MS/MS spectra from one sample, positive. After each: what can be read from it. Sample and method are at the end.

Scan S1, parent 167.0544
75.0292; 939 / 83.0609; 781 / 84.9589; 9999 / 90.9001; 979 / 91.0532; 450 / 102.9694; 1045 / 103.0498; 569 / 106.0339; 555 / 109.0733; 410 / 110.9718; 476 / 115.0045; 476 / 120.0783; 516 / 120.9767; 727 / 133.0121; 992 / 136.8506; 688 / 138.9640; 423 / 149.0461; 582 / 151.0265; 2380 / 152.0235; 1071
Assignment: Ion formula probably C5H11O6+. This scan alone may not settle the call. Much of the strong signal is not assigned to this ion. Observed at 175 s.

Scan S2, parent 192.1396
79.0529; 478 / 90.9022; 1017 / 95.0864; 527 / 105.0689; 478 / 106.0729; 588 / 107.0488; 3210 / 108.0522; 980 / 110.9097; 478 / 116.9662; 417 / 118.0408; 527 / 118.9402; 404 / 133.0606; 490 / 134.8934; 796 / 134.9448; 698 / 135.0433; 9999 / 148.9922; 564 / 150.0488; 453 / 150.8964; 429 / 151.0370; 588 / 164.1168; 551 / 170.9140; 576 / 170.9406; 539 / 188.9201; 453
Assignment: Ion formula C12H18NO+; adduct and structure open. This scan alone may not settle the call. Much of the strong signal is not assigned to this ion. Observed at 137 s.

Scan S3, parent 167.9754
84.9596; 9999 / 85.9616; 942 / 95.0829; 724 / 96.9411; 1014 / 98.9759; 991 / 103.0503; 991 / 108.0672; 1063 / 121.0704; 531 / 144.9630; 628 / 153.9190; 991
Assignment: Likely inorganic or metal-containing ion. Confidence 0.65. Observed at 71 s.

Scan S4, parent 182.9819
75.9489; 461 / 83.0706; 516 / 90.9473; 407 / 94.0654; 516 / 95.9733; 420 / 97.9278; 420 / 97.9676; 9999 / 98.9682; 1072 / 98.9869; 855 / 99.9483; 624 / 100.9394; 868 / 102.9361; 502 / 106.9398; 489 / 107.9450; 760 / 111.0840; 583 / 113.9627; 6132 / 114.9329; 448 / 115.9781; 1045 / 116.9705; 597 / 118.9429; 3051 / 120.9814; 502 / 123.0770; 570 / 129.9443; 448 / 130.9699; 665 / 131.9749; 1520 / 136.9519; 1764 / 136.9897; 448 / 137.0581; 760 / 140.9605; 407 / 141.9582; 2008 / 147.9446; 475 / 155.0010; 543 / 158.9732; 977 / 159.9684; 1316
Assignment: Likely inorganic or metal-containing ion. Confidence 0.65. Observed at 119 s.

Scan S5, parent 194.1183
79.0528; 497 / 90.9037; 1051 / 91.0563; 802 / 105.0679; 475 / 107.0475; 5390 / 107.9571; 452 / 108.0512; 712 / 135.0436; 9999 [C8H7O2+ (loss of C3H9N)] / 147.0773; 452 / 149.1049; 463 / 150.9377; 441 / 150.9784; 825 / 172.9833; 452
Assignment: Ion formula C11H16NO2+; adduct and structure open. This scan alone may not settle the call. Confidence 0.98. Observed at 164 s.
Chance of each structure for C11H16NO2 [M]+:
  (4-carboxyphenyl)methyl-trimethylazanium, C[N+](C)(C)Cc1ccc(C(=O)O)cc1: 24%
  other: 76%

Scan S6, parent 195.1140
82.9370; 863 / 83.0207; 695 / 84.9424; 792 / 86.9430; 863 / 88.9688; 1127 / 90.9024; 1103 / 107.0488; 7914 [C7H7O+ (loss of C3H8N2O)] / 108.0495; 1103 / 118.9225; 1055 / 122.0172; 839 / 126.9683; 1798 / 135.0438; 9999 [C8H7O2+ (loss of C2H8N2)] / 136.0451; 2973 / 137.0448; 983 / 144.9586; 983 / 150.0507; 815 / 152.9418; 983 / 154.9481; 911 / 155.0054; 792 / 170.9464; 1199 / 177.1268; 863 / 180.9109; 551 / 186.9338; 671 / 188.9236; 1031
Assignment: Ion formula C10H15N2O2+; adduct and structure open. This scan alone may not settle the call. Confidence 0.95. Observed at 76 s.

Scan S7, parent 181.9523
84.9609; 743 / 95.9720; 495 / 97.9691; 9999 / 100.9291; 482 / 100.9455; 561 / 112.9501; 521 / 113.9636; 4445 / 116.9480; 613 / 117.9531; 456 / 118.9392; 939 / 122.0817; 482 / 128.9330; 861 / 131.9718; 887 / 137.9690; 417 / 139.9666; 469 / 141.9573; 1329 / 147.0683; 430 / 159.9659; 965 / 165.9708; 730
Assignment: Likely inorganic or metal-containing ion. Confidence 0.80. Observed at 127 s.

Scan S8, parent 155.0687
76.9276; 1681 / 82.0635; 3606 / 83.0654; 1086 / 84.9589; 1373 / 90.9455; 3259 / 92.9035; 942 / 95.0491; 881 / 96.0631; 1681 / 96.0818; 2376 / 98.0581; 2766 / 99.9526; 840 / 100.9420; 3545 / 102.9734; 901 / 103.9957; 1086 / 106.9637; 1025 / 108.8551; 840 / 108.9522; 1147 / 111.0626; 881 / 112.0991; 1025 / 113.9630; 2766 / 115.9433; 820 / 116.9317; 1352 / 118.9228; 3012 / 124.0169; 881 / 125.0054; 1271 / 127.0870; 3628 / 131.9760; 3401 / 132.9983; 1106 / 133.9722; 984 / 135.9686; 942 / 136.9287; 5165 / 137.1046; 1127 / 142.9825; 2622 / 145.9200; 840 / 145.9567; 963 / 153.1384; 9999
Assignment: Unassigned. Observed at 133 s.

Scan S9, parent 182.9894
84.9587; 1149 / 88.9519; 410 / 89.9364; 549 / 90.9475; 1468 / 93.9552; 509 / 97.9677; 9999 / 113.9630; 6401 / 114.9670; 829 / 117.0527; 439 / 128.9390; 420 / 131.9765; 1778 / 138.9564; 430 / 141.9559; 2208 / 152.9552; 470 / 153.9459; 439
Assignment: Likely inorganic or metal-containing ion. Confidence 0.80. Observed at 120 s.

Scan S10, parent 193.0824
79.0528; 597 / 81.0590; 1072 / 82.0648; 685 / 91.0534; 1388 [C7H7+] / 92.9008; 562 / 105.0702; 791 [C8H9+ (loss of CH5NaO3)] / 107.0476; 6152 [C5H8NaO+ (loss of C4H6O2)] / 108.0497; 1230 / 109.9281; 650 / 116.9661; 615 / 118.9457; 475 / 135.0422; 9999 [C6H8NaO2+ (loss of C3H6O)] / 136.0456; 615 / 147.0210; 826 / 148.0883; 457 / 149.0459; 633 / 170.9952; 897 / 191.0838; 861
Assignment: Ion formula probably C9H14NaO3+. This scan alone may not settle the call. Confidence 0.67. Observed at 147 s.
Chance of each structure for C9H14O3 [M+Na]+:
  3-Hexenyl pyruvate, CCC=CCCOC(=O)C(C)=O: 24%
  other: 76%

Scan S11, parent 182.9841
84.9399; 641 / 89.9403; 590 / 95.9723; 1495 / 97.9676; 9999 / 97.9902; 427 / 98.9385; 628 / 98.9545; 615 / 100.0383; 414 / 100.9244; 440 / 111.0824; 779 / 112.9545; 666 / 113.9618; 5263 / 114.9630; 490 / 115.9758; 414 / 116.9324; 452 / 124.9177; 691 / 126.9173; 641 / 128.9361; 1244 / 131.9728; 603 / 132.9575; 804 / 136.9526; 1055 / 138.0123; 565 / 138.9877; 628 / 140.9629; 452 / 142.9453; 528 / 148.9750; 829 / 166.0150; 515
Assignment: Likely inorganic or metal-containing ion. Confidence 0.65. Observed at 112 s.

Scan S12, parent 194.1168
107.0483; 5869 [C7H7O+ (loss of C4H9NO)] / 135.0432; 9999 [C8H7O2+ (loss of C3H9N)] / 136.0499; 569 / 194.1169; 1328 [C11H16NO2+ (precursor)]
Assignment: Ion formula C11H16NO2+; adduct and structure open. This scan alone may not settle the call. Confidence 0.97. Observed at 134 s.

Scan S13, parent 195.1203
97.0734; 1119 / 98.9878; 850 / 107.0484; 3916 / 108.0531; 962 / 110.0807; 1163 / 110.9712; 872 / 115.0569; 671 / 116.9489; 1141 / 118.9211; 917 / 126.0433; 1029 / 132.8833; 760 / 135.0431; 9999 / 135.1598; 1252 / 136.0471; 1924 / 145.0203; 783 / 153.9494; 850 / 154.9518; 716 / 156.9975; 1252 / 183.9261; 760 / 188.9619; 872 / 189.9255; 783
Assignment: Ion formula probably C11H16NO2+. The selected precursor is its M+1 isotope peak. Confidence 0.79. Observed at 174 s.

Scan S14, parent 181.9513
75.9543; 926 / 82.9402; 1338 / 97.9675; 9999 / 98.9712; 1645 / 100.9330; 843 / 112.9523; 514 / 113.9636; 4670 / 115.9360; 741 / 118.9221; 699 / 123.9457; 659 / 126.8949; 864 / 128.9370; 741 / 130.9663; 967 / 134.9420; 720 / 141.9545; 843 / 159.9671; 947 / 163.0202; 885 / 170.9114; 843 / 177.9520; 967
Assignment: Likely inorganic or metal-containing ion. Confidence 0.65. Observed at 105 s.

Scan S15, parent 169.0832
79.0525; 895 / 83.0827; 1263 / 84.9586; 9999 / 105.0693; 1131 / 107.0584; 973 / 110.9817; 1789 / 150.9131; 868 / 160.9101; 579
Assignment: Mass differences fit C3H2O3 to 83.0827. Observed at 116 s.

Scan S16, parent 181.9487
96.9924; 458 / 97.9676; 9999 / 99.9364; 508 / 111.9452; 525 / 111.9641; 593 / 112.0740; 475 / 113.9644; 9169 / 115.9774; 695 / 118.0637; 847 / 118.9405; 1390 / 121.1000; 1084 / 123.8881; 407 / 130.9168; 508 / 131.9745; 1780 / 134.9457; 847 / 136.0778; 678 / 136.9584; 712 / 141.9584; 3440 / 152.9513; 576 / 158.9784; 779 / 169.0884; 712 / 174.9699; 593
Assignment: Likely inorganic or metal-containing ion. Confidence 0.65. Observed at 99 s.

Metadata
Acquired on: maXis
Run type: blank
Method: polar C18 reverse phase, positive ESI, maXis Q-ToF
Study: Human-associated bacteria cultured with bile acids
